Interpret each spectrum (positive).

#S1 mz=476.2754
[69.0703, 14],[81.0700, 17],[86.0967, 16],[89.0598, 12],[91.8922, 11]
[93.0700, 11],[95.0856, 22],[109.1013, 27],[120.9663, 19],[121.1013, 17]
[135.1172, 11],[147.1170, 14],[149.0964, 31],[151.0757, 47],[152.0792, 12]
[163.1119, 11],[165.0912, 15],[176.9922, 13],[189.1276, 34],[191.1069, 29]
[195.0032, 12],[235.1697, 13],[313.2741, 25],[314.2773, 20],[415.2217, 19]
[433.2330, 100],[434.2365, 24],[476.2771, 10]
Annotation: Likely the lipid LPE 16:0 (C21H44NO7P, [M+Na]+). Confidence 0.74. RT 305 s.

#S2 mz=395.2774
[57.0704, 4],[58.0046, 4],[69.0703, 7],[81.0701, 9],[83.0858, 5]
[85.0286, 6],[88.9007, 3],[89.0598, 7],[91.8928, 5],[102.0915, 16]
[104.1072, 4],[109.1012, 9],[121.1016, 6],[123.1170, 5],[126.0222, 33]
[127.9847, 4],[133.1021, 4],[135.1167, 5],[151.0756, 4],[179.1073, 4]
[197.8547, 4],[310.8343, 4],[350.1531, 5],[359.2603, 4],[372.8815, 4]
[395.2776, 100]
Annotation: Best ion formula, uncertain: C21H40NaO5+. Another ion of the same compound would help confirm this. RT 304 s.

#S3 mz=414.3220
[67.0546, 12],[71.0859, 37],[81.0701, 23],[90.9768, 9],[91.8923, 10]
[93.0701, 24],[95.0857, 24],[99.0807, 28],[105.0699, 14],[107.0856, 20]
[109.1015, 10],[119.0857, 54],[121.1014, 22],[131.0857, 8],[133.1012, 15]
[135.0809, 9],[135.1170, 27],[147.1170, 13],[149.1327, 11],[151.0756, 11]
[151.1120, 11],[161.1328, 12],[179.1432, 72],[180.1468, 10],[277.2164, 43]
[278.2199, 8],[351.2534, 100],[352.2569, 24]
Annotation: Ion C23H44NO5+, likely [M+NH4]+ of C23H40O5; structure open. Confidence 0.86. RT 300 s.

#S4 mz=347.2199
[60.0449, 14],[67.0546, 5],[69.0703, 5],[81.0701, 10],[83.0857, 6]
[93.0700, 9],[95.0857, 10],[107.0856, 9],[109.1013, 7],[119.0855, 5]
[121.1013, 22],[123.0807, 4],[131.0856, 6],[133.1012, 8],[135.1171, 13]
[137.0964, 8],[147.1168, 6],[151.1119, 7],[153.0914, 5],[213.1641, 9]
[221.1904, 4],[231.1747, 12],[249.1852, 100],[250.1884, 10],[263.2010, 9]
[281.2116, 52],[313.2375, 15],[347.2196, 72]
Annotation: Ion C19H32NaO4+, likely [M+Na]+ of C19H32O4; structure open. A better scan would help confirm this. Confidence 0.74. RT 304 s.

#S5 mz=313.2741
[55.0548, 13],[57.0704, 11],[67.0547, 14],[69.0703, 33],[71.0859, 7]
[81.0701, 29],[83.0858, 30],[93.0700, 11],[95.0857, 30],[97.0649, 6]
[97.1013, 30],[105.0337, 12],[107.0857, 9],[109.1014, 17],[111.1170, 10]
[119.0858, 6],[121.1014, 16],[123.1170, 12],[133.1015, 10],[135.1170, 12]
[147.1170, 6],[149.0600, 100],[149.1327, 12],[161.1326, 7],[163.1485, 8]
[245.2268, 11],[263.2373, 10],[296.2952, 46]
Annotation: Composition C19H37O3+; not identified further. May be an in-source fragment. Confidence 1.00. RT 300 s.

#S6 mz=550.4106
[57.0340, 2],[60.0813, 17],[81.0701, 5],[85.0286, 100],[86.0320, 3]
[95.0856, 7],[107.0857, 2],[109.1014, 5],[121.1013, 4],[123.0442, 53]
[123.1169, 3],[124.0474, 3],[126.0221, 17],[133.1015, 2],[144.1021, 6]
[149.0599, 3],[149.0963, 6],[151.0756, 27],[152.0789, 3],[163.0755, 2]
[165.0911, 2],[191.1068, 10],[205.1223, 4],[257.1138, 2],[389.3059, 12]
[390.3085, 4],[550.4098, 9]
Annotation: Ion C32H56NO6+, likely [M+H]+ of C32H55NO6; structure open. A better scan would help confirm this. Confidence 0.91. RT 303 s.
Structure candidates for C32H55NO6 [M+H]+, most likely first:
  C[N+](C)(C)CC(CC(=O)[O-])OC(=O)CCCCCCCCCCCCCCCCCCc1cc(O)cc(O)c1 (in silico) 0.20
  none of these 0.80

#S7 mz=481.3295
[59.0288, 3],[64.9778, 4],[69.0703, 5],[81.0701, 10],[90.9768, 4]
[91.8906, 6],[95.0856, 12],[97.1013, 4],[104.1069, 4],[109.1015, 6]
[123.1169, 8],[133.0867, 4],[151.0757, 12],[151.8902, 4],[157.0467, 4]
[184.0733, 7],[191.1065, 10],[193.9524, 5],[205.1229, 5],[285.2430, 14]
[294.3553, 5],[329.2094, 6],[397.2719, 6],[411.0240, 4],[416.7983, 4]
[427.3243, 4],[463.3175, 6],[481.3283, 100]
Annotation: By mass alone: 151.0757 C9H11O2+, 95.0856 C7H11+, 81.0701 C6H9+. Formula: undetermined. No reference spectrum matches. RT 301 s.

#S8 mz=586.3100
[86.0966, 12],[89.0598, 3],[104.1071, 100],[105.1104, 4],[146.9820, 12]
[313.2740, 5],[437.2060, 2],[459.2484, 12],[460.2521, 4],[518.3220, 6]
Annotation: By mass alone: 104.1071 C5H14NO+, 86.0966 C5H12N+. Formula: undetermined. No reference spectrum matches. RT 305 s.

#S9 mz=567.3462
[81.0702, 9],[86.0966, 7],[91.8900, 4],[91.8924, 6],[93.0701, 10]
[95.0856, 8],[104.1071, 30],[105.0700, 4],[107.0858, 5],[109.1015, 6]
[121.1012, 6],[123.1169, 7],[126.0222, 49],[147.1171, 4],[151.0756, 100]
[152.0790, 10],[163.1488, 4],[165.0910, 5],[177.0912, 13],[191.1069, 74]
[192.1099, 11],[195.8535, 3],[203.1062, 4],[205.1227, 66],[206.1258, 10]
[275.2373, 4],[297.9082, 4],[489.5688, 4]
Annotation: Best ion formula, uncertain: C30H51N2O6S+. Another ion of the same compound would help confirm this. Confidence 0.77. RT 306 s.

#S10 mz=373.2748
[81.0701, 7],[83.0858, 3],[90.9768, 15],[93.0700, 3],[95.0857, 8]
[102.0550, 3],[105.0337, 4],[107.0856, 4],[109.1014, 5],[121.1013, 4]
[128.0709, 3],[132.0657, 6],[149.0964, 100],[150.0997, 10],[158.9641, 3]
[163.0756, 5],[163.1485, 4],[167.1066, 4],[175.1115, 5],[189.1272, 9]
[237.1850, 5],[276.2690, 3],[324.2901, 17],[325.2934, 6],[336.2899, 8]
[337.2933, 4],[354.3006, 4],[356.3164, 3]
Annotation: Ion C24H37O3+, likely [M+H]+ of C24H36O3; structure open. Confidence 0.81. RT 301 s.

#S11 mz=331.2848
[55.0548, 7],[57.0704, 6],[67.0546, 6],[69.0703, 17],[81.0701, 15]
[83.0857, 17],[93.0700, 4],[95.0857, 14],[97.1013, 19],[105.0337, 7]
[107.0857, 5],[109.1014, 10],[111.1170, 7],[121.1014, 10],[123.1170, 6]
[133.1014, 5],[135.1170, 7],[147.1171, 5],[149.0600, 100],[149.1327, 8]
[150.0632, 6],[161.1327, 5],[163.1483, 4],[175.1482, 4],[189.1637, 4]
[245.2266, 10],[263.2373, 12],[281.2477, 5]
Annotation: Ion C19H39O4+, likely [M+H]+ of C19H38O4; structure open. Confidence 0.99. RT 299 s.
Structure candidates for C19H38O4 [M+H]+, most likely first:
  methyl 9,18-dihydroxyoctadecanoate, COC(=O)CCCCCCCC(O)CCCCCCCCCO 0.14
  methyl 10,18-dihydroxyoctadecanoate, COC(=O)CCCCCCCCC(O)CCCCCCCCO 0.13
  methyl 9,10-dihydroxyoctadecanoate, CCCCCCCCC(O)C(O)CCCCCCCC(=O)OC 0.04
  none of these 0.69

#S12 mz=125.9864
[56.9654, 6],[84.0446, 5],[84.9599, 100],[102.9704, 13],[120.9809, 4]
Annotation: Reads as calcium adduct ion (CaC3H4NO2+). Confidence 0.65. RT 304 s.

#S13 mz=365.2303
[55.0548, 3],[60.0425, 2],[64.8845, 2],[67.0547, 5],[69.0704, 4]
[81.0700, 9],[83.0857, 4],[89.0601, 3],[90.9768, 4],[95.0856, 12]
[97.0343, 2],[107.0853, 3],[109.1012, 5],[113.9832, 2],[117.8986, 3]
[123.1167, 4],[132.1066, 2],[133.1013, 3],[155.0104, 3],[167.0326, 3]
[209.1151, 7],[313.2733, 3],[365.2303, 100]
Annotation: Best ion formula, uncertain: C19H34NaO5+. A better scan would help confirm this. Confidence 0.74. RT 304 s.

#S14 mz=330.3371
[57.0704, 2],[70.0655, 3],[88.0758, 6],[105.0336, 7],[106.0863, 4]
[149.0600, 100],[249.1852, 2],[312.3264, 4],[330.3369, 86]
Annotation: Ion C20H44NO2+, likely [M+NH4]+ of C20H40O2; structure open. RT 306 s.

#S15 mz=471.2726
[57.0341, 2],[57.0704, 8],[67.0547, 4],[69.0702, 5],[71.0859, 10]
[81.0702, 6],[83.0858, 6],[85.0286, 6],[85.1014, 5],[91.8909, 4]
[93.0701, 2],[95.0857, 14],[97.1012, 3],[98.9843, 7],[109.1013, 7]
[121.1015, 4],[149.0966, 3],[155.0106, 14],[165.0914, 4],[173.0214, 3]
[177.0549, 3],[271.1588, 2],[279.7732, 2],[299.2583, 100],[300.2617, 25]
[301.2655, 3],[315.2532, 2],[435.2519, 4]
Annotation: Likely the lipid LPG 15:0 (C21H43O9P, [M+H]+). Confidence 0.89. RT 302 s.

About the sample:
Species: Mus musculus
Instrument: Q Exactive
Study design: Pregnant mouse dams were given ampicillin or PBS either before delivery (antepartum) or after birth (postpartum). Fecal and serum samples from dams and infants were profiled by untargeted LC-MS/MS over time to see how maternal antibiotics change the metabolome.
Sample metadata: material: feces; method: C18 positive mode DDA Q Exactive
Data set: Maternal Infant Mouse Antibiotics
Tags: antibiotics, milk
Accession: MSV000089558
